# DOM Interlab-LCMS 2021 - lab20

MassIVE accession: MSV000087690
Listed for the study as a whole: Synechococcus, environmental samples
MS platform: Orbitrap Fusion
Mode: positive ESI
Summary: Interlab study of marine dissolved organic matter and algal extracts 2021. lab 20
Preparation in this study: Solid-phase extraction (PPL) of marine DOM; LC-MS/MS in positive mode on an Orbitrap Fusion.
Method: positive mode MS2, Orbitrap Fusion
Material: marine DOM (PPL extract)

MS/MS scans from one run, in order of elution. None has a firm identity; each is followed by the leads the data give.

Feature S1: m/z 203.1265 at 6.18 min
vs (50-100%): 125.0952 [C8H13O+ (C2H6O3 lost)]
s (15-50%): 135.0795 [C9H11O+ (CH8O3 lost)] 153.0898 [C9H13O2+ (CH6O2 lost)] 162.0662 203.1261 [precursor]
m (4-15%): 130.0453 139.0505 153.0610 157.1000 157.1210 [C9H17O2+ (CH2O2 lost)] 171.1002 [C9H15O3+ (CH4O lost)] 175.0265 185.1158 [C10H17O3+ (H2O lost)] 189.1105 [C9H17O4+ (CH2 lost)]
w (0-4%): 121.0400 128.0610 129.0690 131.0844 133.1000 142.0547 142.0766 143.0844 145.0634 147.0793 147.1158 148.0559 151.0601 159.1155 161.0584 161.0948 161.9859 167.1052 175.0742 175.1104 185.0946 198.0423
ID: Tentatively COC(=O)CCCCCCCC(=O)O or a related isomer (C10H18O4, [M+H]+). Estimated probability 0.50.
Candidates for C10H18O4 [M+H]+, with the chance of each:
COC(=O)CCCCCCCC(=O)O: 21%
Sebacic acid, O=C(O)CCCCCCCCC(=O)O: 9%
other: 70%

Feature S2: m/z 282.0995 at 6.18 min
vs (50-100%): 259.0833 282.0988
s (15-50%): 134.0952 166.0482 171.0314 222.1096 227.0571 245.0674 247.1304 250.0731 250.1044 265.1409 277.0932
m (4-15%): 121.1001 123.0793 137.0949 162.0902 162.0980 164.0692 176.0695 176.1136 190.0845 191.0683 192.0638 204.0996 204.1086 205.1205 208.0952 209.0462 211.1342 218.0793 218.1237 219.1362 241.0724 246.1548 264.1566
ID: Probably not a sample metabolite as such: calcium adduct ion, CaC9H23N2O3Cl+. Estimated probability 0.61.

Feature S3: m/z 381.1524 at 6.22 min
vs (50-100%): 381.1500 [precursor]
s (15-50%): 203.1050 [C13H15O2+ (C6H10O6 lost)] 215.1048 [C14H15O2+ (C5H10O6 lost)] 229.1202 [C15H17O2+ (C4H8O6 lost)] 243.0997 [C15H15O3+ (C4H10O5 lost)] 243.1360 [C16H19O2+ (C3H6O6 lost)] 257.1149 [C16H17O3+ (C3H8O5 lost)] 257.1521 [C17H21O2+ (C2H4O6 lost)] 261.1106 [C15H17O4+ (C4H8O4 lost)] 271.0943 [C16H15O4+ (C3H10O4 lost)] 271.1312 [C17H19O3+ (C2H6O5 lost)] 275.1260 [C16H19O4+ (C3H6O4 lost)] 285.1095 [C17H17O4+ (C2H8O4 lost)] 285.1464 [C18H21O3+ (CH4O5 lost)] 289.1045 [C16H17O5+ (C3H8O3 lost)] 289.1409 [C17H21O4+ (C2H4O4 lost)] 303.1203 [C17H19O5+ (C2H6O3 lost)] 303.1562 [C18H23O4+ (CH2O4 lost)] 317.1360 [C18H21O5+ (CH2O2 + H2O lost)] 317.1718 321.1302 [C17H21O6+ (C2H4O2 lost)] 331.1157 [C18H19O6+ (CH6O2 lost)] 331.1516 335.1456 [C18H23O6+ (CH2O2 lost)] 345.1669 349.1256 [C18H21O7+ (CH4O lost)] 349.1620 363.1405 [C19H23O7+ (H2O lost)] 363.1772
m (4-15%): 171.1155 [C13H15+] 173.0947 [C12H13O+] 201.0893 [C13H13O2+ (C6H12O6 lost)] 229.0842 [C14H13O3+ (C5H12O5 lost)] 307.1514 [C17H23O5+ (C2H2O3 lost)] 321.1664 335.1815
ID: Likely formula C19H24O8 ([M+H]+, ion C19H25O8+). Estimated probability 0.91.

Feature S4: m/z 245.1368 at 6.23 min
vs (50-100%): 153.0898 [C9H13O2+ (C3H8O3 lost)]
s (15-50%): 125.0951 [C8H13O+ (C4H8O4 lost)] 135.0794 [C9H11O+ (C3H10O4 lost)] 181.0845 [C10H13O3+ (C2H8O2 lost)] 199.0948 [C10H15O4+ (C2H6O lost)]
m (4-15%): 163.0740 [C10H11O2+ (C2H10O3 lost)] 167.1053 [C10H15O2+ (C2H6O3 lost)] 171.1002 [C9H15O3+ (C3H6O2 lost)] 213.1104 [C11H17O4+ (CH4O lost)]
w (0-4%): 121.1003 139.1110 145.1001 157.0999 163.1104 171.0789 171.1155 185.0947 185.1157 185.1306 227.1047 227.1260 245.1364 [precursor]
ID: Tentatively dimethyl 4-oxodecanedioate, COC(=O)CCCCCC(=O)CCC(=O)OC or a related isomer (C12H20O5, [M+H]+). Estimated probability 0.52.
Candidates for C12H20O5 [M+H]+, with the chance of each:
dimethyl 4-oxodecanedioate, COC(=O)CCCCCC(=O)CCC(=O)OC: 38%
dimethyl 5-oxodecanedioate, COC(=O)CCCCC(=O)CCCC(=O)OC: 4%
dimethyl 2-(3-oxobutyl)hexanedioate, COC(=O)CCCC(CCC(C)=O)C(=O)OC: 3%
other: 55%

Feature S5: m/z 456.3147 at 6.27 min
vs (50-100%): 131.0692 [C6H11O3+]
s (15-50%): 439.2869 [C21H43O9+ (NH3 lost)]
m (4-15%): 175.1315 [C9H19O3+] 189.1106 [C9H17O4+] 247.1520 [C12H23O5+] 415.1700 421.1819
w (0-4%): 233.1727 251.1836 301.1411 305.1933 309.2253 315.1562 329.1356 333.1668 343.1508 347.1455 361.1618 371.1454 375.1401 375.1775 379.1718 389.1568 393.1509 393.1874 403.1721 403.2079 407.1307 407.1669 415.1335 415.2066 421.1452 421.2186 439.1551 439.1918 456.3088 [precursor]
ID: Likely formula C21H42O9 ([M+NH4]+, ion C21H46NO9+). Estimated probability 0.80.

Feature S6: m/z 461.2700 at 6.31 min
vs (50-100%): 461.2687 [precursor]
s (15-50%): 389.2481 [C18H38NaO7+ (C3H4O2 lost)]
w (0-4%): 271.1303 283.1302 295.1302 309.1462 309.1821 323.1249 323.1616 325.1403 331.2062 337.1775 341.1723 351.1553 355.1878 365.1712 369.2030 379.1880 383.1458 383.1831 397.1616 397.1979 401.1573 401.1931 411.1774 415.1714 415.2070 420.1659 425.1564 425.1925 425.2285 429.1524 429.1899 443.1667 443.2029 443.2399
ID: Likely formula C21H42O9 ([M+Na]+, ion C21H42NaO9+). Another ion of the same compound would help confirm this. Estimated probability 0.71.

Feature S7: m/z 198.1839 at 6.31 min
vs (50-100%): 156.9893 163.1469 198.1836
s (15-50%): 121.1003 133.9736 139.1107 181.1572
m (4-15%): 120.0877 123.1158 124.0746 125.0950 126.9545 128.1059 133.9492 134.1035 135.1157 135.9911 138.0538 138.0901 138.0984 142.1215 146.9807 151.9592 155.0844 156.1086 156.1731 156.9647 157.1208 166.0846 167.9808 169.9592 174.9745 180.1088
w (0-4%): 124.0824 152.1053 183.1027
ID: Best ion formula, uncertain: C12H24NO+. May be an in-source fragment.

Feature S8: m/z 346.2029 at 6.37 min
vs (50-100%): 176.0726 [C7H14NO2S+ (C10H18O2 lost)] 346.2019 [precursor]
s (15-50%): 128.0696 [C6H10NO2+] 194.0830 [C7H16NO3S+ (C10H16O lost)] 328.1914 [C17H30NO3S+ (H2O lost)]
m (4-15%): 158.0621 [C7H12NOS+ (C10H20O3 lost)] 159.0461 [C7H11O2S+ (C10H21NO2 lost)] 298.1992 [C16H28NO4+ (CH4S lost)] 305.1335 329.1757 [C17H29O4S+ (NH3 lost)]
w (0-4%): 129.0537 131.0516 135.1158 [C10H15+] 153.1261 173.0945 175.1108 177.0898 195.1002 209.1156 219.0998 233.1522 251.0893 251.1259 261.1468 265.1057 269.0995 269.1361 279.1206 279.1567 286.1414 297.1311 300.1639 305.1725 311.1100 311.1472 328.1559
ID: Best ion formula, uncertain: C17H32NO4S+. Estimated probability 0.87.

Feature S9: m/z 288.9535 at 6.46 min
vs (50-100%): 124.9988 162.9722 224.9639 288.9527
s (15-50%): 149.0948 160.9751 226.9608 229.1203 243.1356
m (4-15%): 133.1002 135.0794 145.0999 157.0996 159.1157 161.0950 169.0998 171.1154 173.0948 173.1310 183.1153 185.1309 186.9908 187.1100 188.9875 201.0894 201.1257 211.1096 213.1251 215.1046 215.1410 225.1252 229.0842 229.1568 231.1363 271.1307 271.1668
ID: No confident match or formula.

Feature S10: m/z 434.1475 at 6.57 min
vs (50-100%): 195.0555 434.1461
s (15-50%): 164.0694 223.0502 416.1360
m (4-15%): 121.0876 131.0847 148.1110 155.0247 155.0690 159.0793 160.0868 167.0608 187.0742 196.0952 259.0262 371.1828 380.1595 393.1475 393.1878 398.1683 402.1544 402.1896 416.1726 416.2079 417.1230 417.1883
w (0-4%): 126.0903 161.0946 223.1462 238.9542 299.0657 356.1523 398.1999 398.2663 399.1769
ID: Precursor loses H2O to 416.1360. Fragments with one fitting formula: 161.0946 C11H13O+, 155.0690 C8H11O3+, 148.1110 C10H14N+, 131.0847 C10H11+, 126.0903 C7H12NO+.

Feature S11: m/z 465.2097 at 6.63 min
vs (50-100%): 465.2071 [precursor]
s (15-50%): 387.1772 [C22H27O6+ (C2H6O3 lost)] 429.1878 [C24H29O7+ (2 H2O lost)] 433.1822 [C23H29O8+ (CH4O lost)] 447.1983 [C24H31O8+ (H2O lost)]
m (4-15%): 267.1362 [C18H19O2+ (C6H14O7 lost)] 285.1096 [C17H17O4+ (C7H16O5 lost)] 295.1305 299.1618 [C19H23O3+ (C5H10O6 lost)] 309.1462 313.1412 [C19H21O4+ (C5H12O5 lost)] 327.1201 327.1564 [C20H23O4+ (C4H10O5 lost)] 341.1358 341.1712 [C21H25O4+ (C3H8O5 lost)] 351.1569 [C22H23O4+ (C2H10O5 lost)] 355.1511 [C21H23O5+ (C3H10O4 lost)] 359.1468 [C20H23O6+ (C4H10O3 lost)] 369.1677 [C22H25O5+ (C2H8O4 lost)] 373.1259 373.1588 373.1985 [C22H29O5+ (C2H4O4 lost)] 383.1820 [C23H27O5+ (CH6O4 lost)] 387.1405 [C21H23O7+ (C3H10O2 lost)] 397.1622 [C23H25O6+ (CH8O3 lost)] 401.1931 [C23H29O6+ (CH2O2 + H2O lost)] 405.1516 [C21H25O8+ (C3H8O lost)] 405.1882 [C22H29O7+ (C2H4O2 lost)] 415.1721 [C23H27O7+ (CH6O2 lost)] 419.1668 [C22H27O8+ (C2H6O lost)] 419.2030 [C23H31O7+ (CH2O2 lost)] 429.2243 433.1457 447.1625 447.2354 448.1993
ID: Likely formula C24H32O9 ([M+H]+, ion C24H33O9+). Estimated probability 0.82.

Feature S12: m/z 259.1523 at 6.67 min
vs (50-100%): 149.0949 [C10H13O+ (C3H10O4 lost)] 195.1000 [C11H15O3+ (C2H8O2 lost)]
s (15-50%): 121.1003 [C9H13+ (C4H10O5 lost)] 131.0845 [C10H11+ (C3H12O5 lost)] 177.0895 [C11H13O2+ (C2H10O3 lost)] 199.1103
m (4-15%): 125.0949 [C8H13O+ (C5H10O4 lost)] 135.0792 [C9H11O+ (C4H12O4 lost)] 143.0844 [C11H11+ (C2H12O5 lost)] 145.1000 [C11H13+ (C2H10O5 lost)] 147.1155 [C11H15+ (C2H8O5 lost)] 157.0999 [C12H13+ (CH10O5 lost)] 159.1153 [C12H15+ (CH8O5 lost)] 167.1053 [C10H15O2+ (C3H8O3 lost)] 171.0791 [C12H11O+ (CH12O4 lost)] 171.1153 175.0737 [C11H11O2+ (C2H12O3 lost)] 181.1208 [C11H17O2+ (C2H6O3 lost)] 185.0945 185.1310 189.0894 [C12H13O2+ (CH10O3 lost)] 194.9389 199.0740 199.1465 212.9495 213.0892 213.1257 213.1622 217.1206 217.9551 227.1261 [C12H19O4+ (CH4O lost)] 231.1364 241.0837 241.1203
w (0-4%): 189.1258 195.1365
ID: Likely formula C13H22O5 ([M+H]+, ion C13H23O5+). A better scan would help confirm this. Estimated probability 0.92.
Candidates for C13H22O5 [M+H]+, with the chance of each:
dimethyl 6-oxoundecanedioate, COC(=O)CCCCC(=O)CCCCC(=O)OC: 12%
other: 88%

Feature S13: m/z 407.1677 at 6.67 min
vs (50-100%): 407.1651 [precursor]
s (15-50%): 389.1566 [C21H25O7+ (H2O lost)] 389.1931
m (4-15%): 148.0385 227.1046 [C15H15O2+ (C6H12O6 lost)] 241.1201 [C16H17O2+ (C5H10O6 lost)] 255.1360 [C17H19O2+ (C4H8O6 lost)] 269.1149 [C17H17O3+ (C4H10O5 lost)] 269.1512 [C18H21O2+ (C3H6O6 lost)] 273.1099 [C16H17O4+ (C5H10O4 lost)] 283.1304 [C18H19O3+ (C3H8O5 lost)] 283.1668 [C19H23O2+ (C2H4O6 lost)] 287.1260 [C17H19O4+ (C4H8O4 lost)] 297.1092 [C18H17O4+ (C3H10O4 lost)] 297.1461 [C19H21O3+ (C2H6O5 lost)] 301.1412 [C18H21O4+ (C3H6O4 lost)] 301.1766 [C19H25O3+ (C2H2O5 lost)] 311.1258 [C19H19O4+ (C2H8O4 lost)] 311.1617 [C20H23O3+ (CH4O5 lost)] 315.1203 [C18H19O5+ (C3H8O3 lost)] 315.1564 [C19H23O4+ (C2H4O4 lost)] 325.1765 329.1359 [C19H21O5+ (C2H6O3 lost)] 329.1718 [C20H25O4+ (CH2O4 lost)] 343.1526 343.1884 347.1456 [C19H23O6+ (C2H4O2 lost)] 347.1821 357.1308 [C20H21O6+ (CH6O2 lost)] 357.1672 361.1628 [C20H25O6+ (CH2O2 lost)] 361.1986 371.1460 [C21H23O6+ (2 H2O lost)] 371.1821 375.1400 [C20H23O7+ (CH4O lost)] 375.1772
ID: Likely formula C21H26O8 ([M+H]+, ion C21H27O8+). Estimated probability 0.85.

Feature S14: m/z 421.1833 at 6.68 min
vs (50-100%): 421.1810 [precursor]
s (15-50%): 403.1725 [C22H27O7+ (H2O lost)]
m (4-15%): 145.0999 [C11H13+] 191.1054 [C12H15O2+] 227.1049 [C15H15O2+ (C7H14O6 lost)] 229.1205 [C15H17O2+ (C7H12O6 lost)] 241.1200 [C16H17O2+ (C6H12O6 lost)] 255.0995 [C16H15O3+ (C6H14O5 lost)] 255.1361 [C17H19O2+ (C5H10O6 lost)] 269.1153 [C17H17O3+ (C5H12O5 lost)] 269.1512 [C18H21O2+ (C4H8O6 lost)] 283.1310 [C18H19O3+ (C4H10O5 lost)] 283.1666 [C19H23O2+ (C3H6O6 lost)] 297.1467 [C19H21O3+ (C3H8O5 lost)] 301.1416 [C18H21O4+ (C4H8O4 lost)] 311.1257 [C19H19O4+ (C3H10O4 lost)] 311.1622 [C20H23O3+ (C2H6O5 lost)] 315.1567 [C19H23O4+ (C3H6O4 lost)] 325.1411 [C20H21O4+ (C2H8O4 lost)] 325.1773 [C21H25O3+ (CH4O5 lost)] 329.1355 [C19H21O5+ (C3H8O3 lost)] 329.1700 343.1515 [C20H23O5+ (C2H6O3 lost)] 343.1862 353.1347 [C21H21O5+ (CH8O3 lost)] 357.1666 [C21H25O5+ (CH2O2 + H2O lost)] 357.2037 361.1609 [C20H25O6+ (C2H4O2 lost)] 371.1456 [C21H23O6+ (CH6O2 lost)] 371.1819 375.1767 [C21H27O6+ (CH2O2 lost)] 385.1615 [C22H25O6+ (2 H2O lost)] 385.1975 389.1190 389.1563 [C21H25O7+ (CH4O lost)] 403.2086
ID: Likely formula C22H28O8 ([M+H]+, ion C22H29O8+). Estimated probability 0.88.

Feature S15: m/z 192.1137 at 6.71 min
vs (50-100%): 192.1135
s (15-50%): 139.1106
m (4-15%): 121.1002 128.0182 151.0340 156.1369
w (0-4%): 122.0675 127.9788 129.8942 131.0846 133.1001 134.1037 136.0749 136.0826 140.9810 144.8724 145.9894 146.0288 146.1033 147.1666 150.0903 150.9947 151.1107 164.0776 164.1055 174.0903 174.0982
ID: Precursor loses HCl to 156.1369. Fragments with one fitting formula: 156.1369 C9H18NO+, 151.1107 C10H15O+, 150.0903 C9H12NO+, 139.1106 C9H15O+, 136.0749 C8H10NO+, 133.1001 C10H13+, 121.1002 C9H13+.

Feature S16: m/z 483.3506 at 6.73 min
vs (50-100%): 175.1315 [C9H19O3+]
s (15-50%): 233.1729 [C12H25O4+]
m (4-15%): 153.0535 [C8H9O3+] 158.1162 199.1102 [C14H15O+] 201.0896 [C13H13O2+] 205.0848 [C12H13O3+] 245.1161 251.1837 [C12H27O5+] 257.1155 285.1101 285.1469 291.2152 [C15H31O5+ (C9H20O4 lost)] 295.1312 309.2262 315.1578 327.1192 327.1574 331.1153 341.1726 345.1310 345.1682 355.1509 371.1464 373.1270 373.1620 387.1774 391.1351 391.1736 405.1884 415.1723 433.1459 433.1847 448.2023 451.1579 483.3512 [precursor]
ID: Likely PPG (8), CC(O)COC(C)COC(C)COC(C)COC(C)COC(C)COC(C)COC(C)CO or a close isomer (C24H50O9, [M+H]+). Likely class: Organooxygen compounds. A better scan would help confirm this. Estimated probability 0.79.
Candidates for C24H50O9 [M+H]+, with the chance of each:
PPG (8), CC(O)COC(C)COC(C)COC(C)COC(C)COC(C)COC(C)COC(C)CO: 28%
other: 72%
